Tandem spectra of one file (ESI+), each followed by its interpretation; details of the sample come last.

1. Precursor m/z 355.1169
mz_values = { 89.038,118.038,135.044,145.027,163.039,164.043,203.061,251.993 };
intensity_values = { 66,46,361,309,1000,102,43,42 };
ion = ["C7H5+","","C8H7O2+","C9H5O2+","C9H7O3+","","",""]
What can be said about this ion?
Likely formula C20H18O6 ([M+H]+, ion C20H19O6+). A better scan would help confirm this. Estimated probability 0.75. Retention 38 s.
Candidates for C20H18O6 [M+H]+, with the chance of each: COc1cc(C=CC(=O)CC(=O)C=Cc2ccc(O)c(O)c2)ccc1O: 28%; something else: 72%

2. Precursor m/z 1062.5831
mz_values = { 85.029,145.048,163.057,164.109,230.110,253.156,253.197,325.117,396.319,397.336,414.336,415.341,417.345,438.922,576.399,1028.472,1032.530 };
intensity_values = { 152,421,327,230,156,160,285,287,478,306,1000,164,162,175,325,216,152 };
ion = ["C4H5O2+","C6H9O4+","","","","C18H21O+","C19H25+","","","","C27H44NO2+","","","","","","C50H82NO21+ (loss of C2H6)"]
Identity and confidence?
Tentative composition C52H88NO21+. Estimated probability 0.55. Retention 136 s.

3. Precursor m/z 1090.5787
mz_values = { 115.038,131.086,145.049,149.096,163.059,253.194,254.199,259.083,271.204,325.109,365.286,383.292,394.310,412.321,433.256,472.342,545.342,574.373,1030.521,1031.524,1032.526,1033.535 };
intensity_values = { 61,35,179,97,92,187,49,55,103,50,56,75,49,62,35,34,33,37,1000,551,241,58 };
ion = ["","","","C10H13O+","C6H11O5+","","","C11H15O7+","","","","","","","","","","","","C52H80NaO19+ (loss of C3H9N)","","C52H82NaO19+ (loss of C3H7N)"]
What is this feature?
Tentative composition C55H89NNaO19+. Estimated probability 0.56. Retention 137 s.

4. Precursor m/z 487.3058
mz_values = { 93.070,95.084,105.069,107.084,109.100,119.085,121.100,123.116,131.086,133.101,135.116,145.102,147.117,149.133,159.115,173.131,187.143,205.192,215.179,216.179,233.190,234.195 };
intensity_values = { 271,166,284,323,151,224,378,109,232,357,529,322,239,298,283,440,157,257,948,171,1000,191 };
ion = ["C7H9+","C7H11+","C8H9+","C8H11+","C8H13+","C9H11+","C9H13+","C9H15+","C10H11+","C10H13+","C10H15+","C11H13+","C11H15+","C11H17+","C12H15+","C13H17+","","","C16H23+","","C16H25O+",""]
Annotation?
Tentative composition C29H43O6+. This ion alone may not settle the call. Estimated probability 0.69. Retention 265 s.

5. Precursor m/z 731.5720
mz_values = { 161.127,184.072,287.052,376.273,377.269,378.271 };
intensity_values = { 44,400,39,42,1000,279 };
ion = ["C7H17N2O2+","C5H15NO4P+","","","",""]
Which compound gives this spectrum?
Tentatively the lipid PC O-32:3 (C40H76NO7P, [M+NH4]+). Estimated probability 0.55. Retention 489 s.

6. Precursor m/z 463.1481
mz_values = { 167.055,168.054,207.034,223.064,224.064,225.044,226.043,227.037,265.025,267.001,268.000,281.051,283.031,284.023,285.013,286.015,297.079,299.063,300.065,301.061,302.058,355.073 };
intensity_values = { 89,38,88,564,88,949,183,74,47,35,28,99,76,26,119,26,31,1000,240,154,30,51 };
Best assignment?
Likely siloxane background ion. Estimated probability 0.95. Retention 504 s.

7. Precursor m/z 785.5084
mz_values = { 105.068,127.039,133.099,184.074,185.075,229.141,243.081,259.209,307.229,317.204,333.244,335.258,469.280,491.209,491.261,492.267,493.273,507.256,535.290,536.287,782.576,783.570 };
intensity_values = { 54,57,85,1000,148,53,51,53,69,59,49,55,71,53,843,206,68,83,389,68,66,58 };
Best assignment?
Tentatively the lipid PS 35:5 (C41H70NO10P, [M+NH4]+). Retention 562 s.

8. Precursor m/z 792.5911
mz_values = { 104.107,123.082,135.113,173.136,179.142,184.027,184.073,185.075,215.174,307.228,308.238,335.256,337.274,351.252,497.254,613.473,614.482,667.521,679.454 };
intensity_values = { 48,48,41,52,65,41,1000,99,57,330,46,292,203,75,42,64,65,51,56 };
ion = ["C5H14NO+","C8H11O+","","","C12H19O+","","C5H15NO4P+","","","C19H31O3+","","C21H35O3+","C21H37O3+","C21H35O4+","","C39H66O3P+","","C43H72O3P+",""]
What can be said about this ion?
Probably PC O-38:6, C46H82NO7P, as [M+H]+. Estimated probability 0.74. Retention 720 s.

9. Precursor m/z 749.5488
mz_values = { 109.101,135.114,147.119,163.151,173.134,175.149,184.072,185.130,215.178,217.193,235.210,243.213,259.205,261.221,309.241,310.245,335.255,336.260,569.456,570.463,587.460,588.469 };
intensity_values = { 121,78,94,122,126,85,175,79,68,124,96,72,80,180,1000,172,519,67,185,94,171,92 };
ion = ["C8H13+","","","","C13H17+","C13H19+","","","C16H23+","C16H25+","","C18H27+","C18H27O+","C18H29O+","C19H33O3+","","C21H35O3+","","","","C37H64O3P+",""]
Best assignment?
Tentative composition C44H78O7P+. This ion alone may not settle the call. Estimated probability 0.68. Retention 759 s.

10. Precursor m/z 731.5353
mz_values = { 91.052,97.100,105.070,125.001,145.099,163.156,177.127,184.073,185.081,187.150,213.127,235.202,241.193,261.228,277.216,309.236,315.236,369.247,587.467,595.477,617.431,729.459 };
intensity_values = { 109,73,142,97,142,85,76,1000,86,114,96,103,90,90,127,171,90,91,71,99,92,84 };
ion = ["C2H7N2O2+","C7H13+","C8H9+","C2H6O4P+","","","C12H17O+","C5H15NO4P+","C9H13O4+","C14H19+","","C11H27N2O3+","","","C18H29O2+","","","","","","",""]
Identity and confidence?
Tentative composition C39H76N2O8P+. Retention 759 s.

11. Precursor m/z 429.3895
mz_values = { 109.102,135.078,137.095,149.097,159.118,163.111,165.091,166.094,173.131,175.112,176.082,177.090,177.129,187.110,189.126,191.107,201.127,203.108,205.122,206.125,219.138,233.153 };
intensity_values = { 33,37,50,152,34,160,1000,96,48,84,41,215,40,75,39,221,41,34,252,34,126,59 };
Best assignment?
Tentative composition C26H53O4+. This spectrum alone may not be enough to confirm it. Retention 814 s.

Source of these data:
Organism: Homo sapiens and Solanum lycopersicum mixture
Instrument: maXis
Material: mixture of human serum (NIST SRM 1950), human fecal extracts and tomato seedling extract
Extract: 70/30 methanol/water, SPE Oasis HLB
Serum percent: 50
Dataset: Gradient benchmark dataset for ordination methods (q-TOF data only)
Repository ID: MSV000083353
